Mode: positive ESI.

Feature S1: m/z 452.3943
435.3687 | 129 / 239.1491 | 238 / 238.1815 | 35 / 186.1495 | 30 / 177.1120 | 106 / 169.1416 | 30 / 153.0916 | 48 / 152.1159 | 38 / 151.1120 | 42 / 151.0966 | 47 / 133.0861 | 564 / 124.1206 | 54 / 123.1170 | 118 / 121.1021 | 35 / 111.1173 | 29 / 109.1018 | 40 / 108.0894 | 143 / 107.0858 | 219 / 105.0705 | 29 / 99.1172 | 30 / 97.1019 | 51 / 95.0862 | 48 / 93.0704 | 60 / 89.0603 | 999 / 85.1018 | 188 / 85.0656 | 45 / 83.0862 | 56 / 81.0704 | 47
[M+NH4]+ of C24H50O6; a weak lead is CCCCCCCCCCCCCCOCCOCCOCCOCCOCCO or something close to it. Elutes at 678 s.
Peak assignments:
  m/z 435.3687 C24H51O6+ (NH3 lost)
  m/z 239.1491 C10H23O6+
  m/z 153.0916 C9H13O2+
  m/z 151.1120 C10H15O+
  m/z 151.0966 C6H15O4+
  m/z 123.1170 C9H15+
  m/z 109.1018 C8H13+
  m/z 107.0858 C8H11+
  m/z 97.1019 C7H13+
  m/z 95.0862 C7H11+
  m/z 93.0704 C7H9+
  m/z 85.1018 C6H13+
  m/z 85.0656 C5H9O+
  m/z 83.0862 C6H11+
  m/z 81.0704 C6H9+
Possible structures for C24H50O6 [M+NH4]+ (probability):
  0.22 CCCCCCCCCCCCCCOCCOCCOCCOCCOCCO
  0.78 other

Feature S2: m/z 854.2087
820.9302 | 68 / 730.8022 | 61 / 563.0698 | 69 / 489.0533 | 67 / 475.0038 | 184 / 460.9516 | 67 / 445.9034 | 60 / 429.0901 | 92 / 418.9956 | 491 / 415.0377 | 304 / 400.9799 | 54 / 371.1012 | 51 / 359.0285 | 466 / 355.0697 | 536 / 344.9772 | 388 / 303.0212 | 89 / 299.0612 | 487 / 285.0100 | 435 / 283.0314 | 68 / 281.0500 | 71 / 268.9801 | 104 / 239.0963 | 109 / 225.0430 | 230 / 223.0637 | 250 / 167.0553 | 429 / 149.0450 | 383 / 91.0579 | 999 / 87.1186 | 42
Reads as siloxane background ion. Elutes at 680 s.

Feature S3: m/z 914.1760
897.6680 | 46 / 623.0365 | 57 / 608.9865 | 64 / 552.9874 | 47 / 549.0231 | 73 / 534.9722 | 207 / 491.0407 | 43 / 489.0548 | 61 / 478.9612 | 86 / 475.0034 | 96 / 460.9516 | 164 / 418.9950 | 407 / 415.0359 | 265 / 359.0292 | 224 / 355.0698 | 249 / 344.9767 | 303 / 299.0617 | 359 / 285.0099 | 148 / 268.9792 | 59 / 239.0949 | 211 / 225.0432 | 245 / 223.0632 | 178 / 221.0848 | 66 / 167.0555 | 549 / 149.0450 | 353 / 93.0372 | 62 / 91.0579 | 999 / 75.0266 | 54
Reads as siloxane background ion. Elutes at 683 s.

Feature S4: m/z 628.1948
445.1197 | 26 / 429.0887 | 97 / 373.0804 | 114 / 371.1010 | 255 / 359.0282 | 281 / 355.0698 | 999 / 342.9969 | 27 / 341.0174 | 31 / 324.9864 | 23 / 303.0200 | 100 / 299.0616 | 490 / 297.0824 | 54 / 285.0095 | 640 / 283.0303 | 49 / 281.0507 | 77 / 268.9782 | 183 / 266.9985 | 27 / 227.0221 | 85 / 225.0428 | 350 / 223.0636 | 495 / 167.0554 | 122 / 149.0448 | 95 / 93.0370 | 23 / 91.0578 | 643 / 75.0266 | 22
Reads as siloxane background ion. Elutes at 684 s.

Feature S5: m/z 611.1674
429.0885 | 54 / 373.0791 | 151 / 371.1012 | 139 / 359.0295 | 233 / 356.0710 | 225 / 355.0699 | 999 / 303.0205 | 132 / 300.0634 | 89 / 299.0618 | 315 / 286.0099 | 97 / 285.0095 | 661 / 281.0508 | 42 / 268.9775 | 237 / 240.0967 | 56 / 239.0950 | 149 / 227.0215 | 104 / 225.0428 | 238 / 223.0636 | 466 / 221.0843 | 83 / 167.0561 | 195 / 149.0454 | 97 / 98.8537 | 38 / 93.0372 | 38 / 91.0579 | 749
Reads as siloxane background ion. Elutes at 686 s.

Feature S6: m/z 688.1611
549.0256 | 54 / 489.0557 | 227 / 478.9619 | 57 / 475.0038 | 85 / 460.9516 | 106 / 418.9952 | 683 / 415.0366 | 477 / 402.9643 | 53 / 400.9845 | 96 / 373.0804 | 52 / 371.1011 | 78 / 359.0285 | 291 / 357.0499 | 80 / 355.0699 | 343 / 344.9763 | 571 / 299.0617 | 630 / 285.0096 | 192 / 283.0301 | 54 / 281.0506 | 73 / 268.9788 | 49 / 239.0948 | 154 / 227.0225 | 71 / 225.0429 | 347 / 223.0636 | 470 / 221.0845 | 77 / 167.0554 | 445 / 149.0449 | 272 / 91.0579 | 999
Reads as siloxane background ion. Elutes at 687 s.

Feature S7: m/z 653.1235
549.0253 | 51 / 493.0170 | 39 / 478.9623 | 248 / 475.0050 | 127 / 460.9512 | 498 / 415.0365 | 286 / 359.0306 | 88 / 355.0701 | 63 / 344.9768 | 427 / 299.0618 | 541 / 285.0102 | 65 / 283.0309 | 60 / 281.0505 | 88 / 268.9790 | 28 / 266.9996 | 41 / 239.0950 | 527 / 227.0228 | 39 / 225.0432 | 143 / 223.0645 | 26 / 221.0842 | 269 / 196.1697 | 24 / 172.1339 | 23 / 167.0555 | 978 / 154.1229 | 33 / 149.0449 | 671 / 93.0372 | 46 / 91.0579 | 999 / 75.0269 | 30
Reads as siloxane background ion. Elutes at 688 s.

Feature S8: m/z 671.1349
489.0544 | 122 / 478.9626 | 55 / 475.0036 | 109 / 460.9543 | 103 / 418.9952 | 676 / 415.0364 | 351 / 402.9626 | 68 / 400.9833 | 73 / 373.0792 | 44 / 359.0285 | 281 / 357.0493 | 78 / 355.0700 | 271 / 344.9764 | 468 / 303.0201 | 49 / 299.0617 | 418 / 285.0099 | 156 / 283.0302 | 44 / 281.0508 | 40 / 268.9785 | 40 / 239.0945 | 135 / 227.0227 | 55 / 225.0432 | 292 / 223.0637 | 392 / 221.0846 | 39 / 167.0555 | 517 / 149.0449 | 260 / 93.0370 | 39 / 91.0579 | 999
Reads as siloxane background ion. Elutes at 690 s.

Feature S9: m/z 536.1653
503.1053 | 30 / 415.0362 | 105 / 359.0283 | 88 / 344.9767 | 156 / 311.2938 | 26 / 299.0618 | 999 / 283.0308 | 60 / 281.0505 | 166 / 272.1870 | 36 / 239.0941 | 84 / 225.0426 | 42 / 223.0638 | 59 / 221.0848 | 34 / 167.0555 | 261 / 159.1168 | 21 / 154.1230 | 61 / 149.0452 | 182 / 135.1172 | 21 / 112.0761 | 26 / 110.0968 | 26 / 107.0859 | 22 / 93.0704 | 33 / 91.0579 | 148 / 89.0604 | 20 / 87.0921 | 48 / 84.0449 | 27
Low-mass fragments fit 154.1230 C9H16NO+, 149.0452 C5H9O5+. Elutes at 694 s.

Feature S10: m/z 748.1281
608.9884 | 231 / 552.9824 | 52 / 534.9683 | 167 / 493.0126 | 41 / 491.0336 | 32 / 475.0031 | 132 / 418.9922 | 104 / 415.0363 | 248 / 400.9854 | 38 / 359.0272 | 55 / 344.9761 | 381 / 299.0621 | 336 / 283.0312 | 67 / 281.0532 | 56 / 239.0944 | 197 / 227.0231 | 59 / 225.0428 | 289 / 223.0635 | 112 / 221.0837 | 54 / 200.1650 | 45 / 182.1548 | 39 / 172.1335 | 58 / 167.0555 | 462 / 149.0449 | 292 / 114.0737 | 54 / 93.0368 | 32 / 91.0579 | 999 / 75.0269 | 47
Reads as siloxane background ion. Elutes at 699 s.

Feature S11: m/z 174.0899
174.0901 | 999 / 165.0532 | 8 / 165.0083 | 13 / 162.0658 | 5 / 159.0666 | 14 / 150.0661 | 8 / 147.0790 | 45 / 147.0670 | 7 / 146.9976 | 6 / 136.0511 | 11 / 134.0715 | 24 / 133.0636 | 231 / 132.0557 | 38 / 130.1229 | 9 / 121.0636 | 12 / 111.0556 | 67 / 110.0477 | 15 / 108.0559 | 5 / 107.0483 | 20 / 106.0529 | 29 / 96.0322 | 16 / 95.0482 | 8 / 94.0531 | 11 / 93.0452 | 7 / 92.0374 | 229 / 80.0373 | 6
Neutral losses: HCN to 147.0790. Low-mass fragments fit 159.0666 C8H7N4+, 134.0715 C7H8N3+, 132.0557 C7H6N3+. Elutes at 708 s.

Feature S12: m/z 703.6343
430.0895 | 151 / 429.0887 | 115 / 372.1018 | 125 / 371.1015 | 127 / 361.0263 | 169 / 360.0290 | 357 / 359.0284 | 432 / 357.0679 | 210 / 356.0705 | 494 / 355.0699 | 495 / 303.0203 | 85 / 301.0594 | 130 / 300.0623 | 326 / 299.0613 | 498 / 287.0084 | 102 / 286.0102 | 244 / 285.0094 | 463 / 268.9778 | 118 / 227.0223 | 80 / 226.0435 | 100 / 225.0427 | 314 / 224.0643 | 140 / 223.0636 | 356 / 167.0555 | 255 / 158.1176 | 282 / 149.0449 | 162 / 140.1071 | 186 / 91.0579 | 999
Low-mass fragments fit 158.1176 C8H16NO2+, 149.0449 C5H9O5+, 140.1071 C8H14NO+. Elutes at 708 s.

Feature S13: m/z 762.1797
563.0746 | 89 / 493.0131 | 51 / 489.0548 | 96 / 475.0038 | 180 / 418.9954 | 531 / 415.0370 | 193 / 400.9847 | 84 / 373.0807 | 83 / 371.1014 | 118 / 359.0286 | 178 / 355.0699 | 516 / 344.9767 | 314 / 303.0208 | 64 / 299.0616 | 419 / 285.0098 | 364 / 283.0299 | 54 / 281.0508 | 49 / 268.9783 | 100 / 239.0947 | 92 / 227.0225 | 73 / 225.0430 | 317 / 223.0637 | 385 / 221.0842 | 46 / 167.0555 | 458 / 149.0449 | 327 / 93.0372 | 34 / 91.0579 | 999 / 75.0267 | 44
Reads as siloxane background ion. Elutes at 712 s.

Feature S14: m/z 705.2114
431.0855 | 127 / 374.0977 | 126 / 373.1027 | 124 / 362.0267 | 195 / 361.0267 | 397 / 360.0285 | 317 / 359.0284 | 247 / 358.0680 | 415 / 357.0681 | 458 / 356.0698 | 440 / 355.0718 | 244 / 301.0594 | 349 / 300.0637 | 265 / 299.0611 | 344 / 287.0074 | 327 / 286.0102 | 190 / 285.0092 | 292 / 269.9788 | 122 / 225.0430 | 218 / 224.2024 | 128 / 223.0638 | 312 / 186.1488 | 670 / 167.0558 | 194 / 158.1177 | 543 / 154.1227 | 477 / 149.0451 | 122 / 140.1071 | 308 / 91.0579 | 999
Low-mass fragments fit 158.1177 C8H16NO2+, 154.1227 C9H16NO+, 149.0451 C5H9O5+, 140.1071 C8H14NO+. Elutes at 715 s.

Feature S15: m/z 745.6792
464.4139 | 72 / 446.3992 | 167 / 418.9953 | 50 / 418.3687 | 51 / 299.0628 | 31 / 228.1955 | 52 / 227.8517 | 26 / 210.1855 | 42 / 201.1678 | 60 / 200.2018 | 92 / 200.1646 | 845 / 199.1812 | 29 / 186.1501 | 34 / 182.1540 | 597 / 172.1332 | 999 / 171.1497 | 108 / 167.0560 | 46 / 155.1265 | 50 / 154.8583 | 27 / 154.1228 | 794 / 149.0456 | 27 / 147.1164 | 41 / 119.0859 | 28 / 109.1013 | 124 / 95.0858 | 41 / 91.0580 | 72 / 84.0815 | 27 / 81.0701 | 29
Candidate ion formulas, none certain: C47H89N2O4+ 0.18. Low-mass fragments fit 172.1332 C9H18NO2+, 171.1497 C9H19N2O+, 154.1228 C9H16NO+, 109.1013 C8H13+. Elutes at 717 s.

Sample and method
Source given for the study: environmental samples
Mass spectrometer: Q Exactive
Preparation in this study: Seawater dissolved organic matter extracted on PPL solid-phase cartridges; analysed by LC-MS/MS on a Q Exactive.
This injection: extract: PPL solid phase extraction; material: seawater dissolved organic matter (PPL extract); setting: coastal survey (MBHUI)
Title: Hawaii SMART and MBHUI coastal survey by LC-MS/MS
